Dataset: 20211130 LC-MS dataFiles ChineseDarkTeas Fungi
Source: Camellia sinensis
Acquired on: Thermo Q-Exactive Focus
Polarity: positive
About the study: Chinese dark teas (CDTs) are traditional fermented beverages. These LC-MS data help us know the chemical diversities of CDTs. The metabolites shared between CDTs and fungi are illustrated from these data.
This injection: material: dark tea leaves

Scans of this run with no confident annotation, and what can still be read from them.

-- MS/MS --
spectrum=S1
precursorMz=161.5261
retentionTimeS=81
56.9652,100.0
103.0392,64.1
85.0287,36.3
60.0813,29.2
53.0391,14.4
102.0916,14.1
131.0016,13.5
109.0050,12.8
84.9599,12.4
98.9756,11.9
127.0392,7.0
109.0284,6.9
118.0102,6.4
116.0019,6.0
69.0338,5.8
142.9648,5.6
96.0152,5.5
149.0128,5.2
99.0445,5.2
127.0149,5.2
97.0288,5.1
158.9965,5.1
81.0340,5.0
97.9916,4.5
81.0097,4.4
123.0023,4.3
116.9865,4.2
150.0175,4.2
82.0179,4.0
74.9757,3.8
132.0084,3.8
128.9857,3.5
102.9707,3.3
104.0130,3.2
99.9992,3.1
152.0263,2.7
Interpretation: No annotation.

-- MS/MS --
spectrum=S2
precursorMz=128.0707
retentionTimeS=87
82.0653,100.0 "C5H8N+ (loss of CH2O2)"
128.0708,26.6 "precursor"
105.0035,17.2
100.0245,12.9
86.9928,6.4
118.0351,5.8
68.9524,5.1
55.0547,5.1 "C4H7+ (loss of C2H3NO2)"
123.0141,4.0
100.0757,3.1
82.0138,2.5
56.9652,2.1
Interpretation: Likely formula C6H9NO2 ([M+H]+, ion C6H10NO2+).
Possible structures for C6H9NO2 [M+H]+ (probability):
  2,3,4,5-tetrahydropyridine-2-carboxylic acid, O=C(O)C1CCCC=N1 0.15
  none of these 0.85

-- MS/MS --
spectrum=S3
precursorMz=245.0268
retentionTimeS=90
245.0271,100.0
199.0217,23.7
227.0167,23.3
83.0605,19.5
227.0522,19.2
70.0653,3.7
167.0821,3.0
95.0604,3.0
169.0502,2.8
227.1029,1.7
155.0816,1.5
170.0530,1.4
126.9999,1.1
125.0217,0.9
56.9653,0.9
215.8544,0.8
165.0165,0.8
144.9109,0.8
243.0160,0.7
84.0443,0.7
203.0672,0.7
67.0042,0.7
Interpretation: Precursor loses H2O to 227.0167, CH2O2 to 199.0217.

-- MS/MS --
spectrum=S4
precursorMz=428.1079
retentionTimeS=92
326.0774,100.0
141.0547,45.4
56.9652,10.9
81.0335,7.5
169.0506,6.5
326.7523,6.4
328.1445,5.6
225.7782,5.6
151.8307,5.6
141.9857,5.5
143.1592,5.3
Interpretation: Small ions: 141.0547 C7H9O3+, 81.0335 C5H5O+. Tentative formulas, best first: C23H23ClNO3S+ 0.13.

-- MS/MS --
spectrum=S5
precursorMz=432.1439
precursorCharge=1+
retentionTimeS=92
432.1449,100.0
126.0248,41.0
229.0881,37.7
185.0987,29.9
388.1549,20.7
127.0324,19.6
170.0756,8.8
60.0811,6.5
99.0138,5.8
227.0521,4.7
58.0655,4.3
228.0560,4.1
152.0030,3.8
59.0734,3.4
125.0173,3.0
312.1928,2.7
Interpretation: Precursor loses CO2 to 388.1549. Small ions: 60.0811 C3H10N+, 58.0655 C3H8N+. Tentative formulas, best first: C17H26N3O8S+ 0.35.

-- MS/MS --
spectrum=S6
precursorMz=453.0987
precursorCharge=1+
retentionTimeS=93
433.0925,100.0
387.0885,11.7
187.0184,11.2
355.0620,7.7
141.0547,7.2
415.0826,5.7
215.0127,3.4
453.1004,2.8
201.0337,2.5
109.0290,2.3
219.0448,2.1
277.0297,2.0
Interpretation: Precursor loses HF to 433.0925. Small ions: 141.0547 C7H9O3+.

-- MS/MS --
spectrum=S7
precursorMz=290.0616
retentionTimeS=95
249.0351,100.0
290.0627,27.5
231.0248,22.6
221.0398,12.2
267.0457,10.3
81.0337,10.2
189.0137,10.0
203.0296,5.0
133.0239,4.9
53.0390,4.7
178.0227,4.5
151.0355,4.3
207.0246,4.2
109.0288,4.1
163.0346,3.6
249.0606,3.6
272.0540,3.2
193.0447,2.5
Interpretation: Tentative formulas, best first: C9H12N3O8+ 0.52. Top candidate: [M+H]+ of C9H11N3O8. If C9H12N3O8+: assigned ions: 249.0351 C7H9N2O8+, 231.0248 C7H7N2O7+, 207.0246 C5H7N2O7+, 203.0296 C6H7N2O6+, 189.0137 C5H5N2O6+, 151.0355 C3H7N2O5+, 133.0239 C3H5N2O4+, 109.0288 C6H5O2+, 81.0337 C5H5O+, 53.0390 C4H5+.

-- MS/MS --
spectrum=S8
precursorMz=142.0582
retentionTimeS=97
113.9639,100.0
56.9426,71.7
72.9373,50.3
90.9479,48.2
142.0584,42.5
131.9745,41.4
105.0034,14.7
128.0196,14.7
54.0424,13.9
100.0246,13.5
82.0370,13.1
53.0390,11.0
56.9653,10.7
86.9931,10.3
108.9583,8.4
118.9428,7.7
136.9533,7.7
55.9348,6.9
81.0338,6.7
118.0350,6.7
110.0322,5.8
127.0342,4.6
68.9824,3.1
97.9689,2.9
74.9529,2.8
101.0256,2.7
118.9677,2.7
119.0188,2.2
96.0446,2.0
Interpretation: Best ion formula, uncertain: C7H9O3+. The selected precursor is its M+1 isotope peak.

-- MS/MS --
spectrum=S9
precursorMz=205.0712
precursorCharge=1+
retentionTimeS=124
141.0547,100.0 "C7H9O3+ (loss of CH2O2 + H2O)"
81.0337,12.5 "C5H5O+"
53.0390,11.5 "C4H5+"
127.0387,6.2 "C6H7O3+ (loss of C2H6O3)"
169.0488,4.2
165.1454,3.0
69.0304,2.8
132.0732,2.8
122.1227,2.7
50.9431,2.1
Interpretation: Likely formula C8H12O6 ([M+H]+, ion C8H13O6+).

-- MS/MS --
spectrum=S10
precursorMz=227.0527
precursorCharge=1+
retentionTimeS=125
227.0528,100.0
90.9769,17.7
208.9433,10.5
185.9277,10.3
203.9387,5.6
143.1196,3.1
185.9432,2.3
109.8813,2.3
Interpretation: Best ion formula, uncertain: C8H12NaO6+. This ion alone may not settle the call.

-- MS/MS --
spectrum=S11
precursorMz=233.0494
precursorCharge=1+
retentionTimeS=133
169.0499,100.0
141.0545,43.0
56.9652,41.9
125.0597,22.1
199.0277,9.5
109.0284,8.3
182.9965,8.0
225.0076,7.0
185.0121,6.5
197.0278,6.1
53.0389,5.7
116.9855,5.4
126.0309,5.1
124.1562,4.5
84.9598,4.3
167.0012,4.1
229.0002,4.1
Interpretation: Small ions: 169.0499 C8H9O4+, 141.0545 C7H9O3+, 125.0597 C7H9O2+, 109.0284 C6H5O2+, 53.0389 C4H5+.

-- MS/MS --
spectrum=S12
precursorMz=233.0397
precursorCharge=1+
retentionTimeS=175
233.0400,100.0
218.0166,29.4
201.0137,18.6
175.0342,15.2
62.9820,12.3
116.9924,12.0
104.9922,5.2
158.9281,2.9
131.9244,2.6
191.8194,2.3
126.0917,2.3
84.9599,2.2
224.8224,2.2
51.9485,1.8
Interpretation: Precursor loses CH4O to 201.0137. Tentative formulas, best first: C9H14O3PS+ 0.21.

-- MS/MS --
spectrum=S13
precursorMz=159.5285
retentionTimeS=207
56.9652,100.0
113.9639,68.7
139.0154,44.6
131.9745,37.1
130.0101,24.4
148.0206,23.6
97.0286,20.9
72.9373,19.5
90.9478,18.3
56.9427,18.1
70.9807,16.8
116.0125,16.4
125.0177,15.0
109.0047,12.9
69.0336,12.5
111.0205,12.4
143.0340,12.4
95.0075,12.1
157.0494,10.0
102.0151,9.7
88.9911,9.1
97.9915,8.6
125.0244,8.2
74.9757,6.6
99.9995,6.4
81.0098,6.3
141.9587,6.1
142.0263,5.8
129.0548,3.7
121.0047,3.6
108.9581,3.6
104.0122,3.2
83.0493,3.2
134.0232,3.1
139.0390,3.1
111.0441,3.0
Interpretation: No confident match or formula.

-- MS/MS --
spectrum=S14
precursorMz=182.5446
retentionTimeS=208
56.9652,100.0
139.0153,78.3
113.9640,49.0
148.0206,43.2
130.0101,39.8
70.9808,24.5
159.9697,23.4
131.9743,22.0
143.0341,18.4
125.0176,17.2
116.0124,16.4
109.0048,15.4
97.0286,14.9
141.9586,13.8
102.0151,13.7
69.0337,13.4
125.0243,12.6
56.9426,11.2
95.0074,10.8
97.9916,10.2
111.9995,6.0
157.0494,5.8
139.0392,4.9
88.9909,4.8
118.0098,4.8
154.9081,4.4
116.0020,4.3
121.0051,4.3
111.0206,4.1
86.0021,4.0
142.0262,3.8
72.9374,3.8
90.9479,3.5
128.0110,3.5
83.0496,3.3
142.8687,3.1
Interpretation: Unknown.

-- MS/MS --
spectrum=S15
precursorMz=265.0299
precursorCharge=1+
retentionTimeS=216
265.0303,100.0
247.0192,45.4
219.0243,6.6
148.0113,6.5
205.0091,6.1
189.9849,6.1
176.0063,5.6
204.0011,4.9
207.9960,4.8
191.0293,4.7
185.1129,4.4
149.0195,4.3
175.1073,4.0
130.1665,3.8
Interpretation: Precursor loses H2O to 247.0192, CH2O2 to 219.0243, C2H4O2 to 205.0091, C2H2O3 to 191.0293. Tentative formulas, best first: C10H14ClO4S+ 0.35.

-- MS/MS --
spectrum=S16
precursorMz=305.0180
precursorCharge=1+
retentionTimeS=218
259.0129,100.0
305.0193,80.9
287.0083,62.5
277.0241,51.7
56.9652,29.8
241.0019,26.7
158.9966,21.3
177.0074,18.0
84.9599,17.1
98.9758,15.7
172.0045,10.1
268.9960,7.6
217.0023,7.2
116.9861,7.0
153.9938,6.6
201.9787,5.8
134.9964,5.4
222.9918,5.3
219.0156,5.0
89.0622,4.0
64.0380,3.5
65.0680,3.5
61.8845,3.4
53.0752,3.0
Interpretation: Precursor loses H2O to 287.0083, CO to 277.0241, CH2O2 to 259.0129, CH2O2 + H2O to 241.0019.
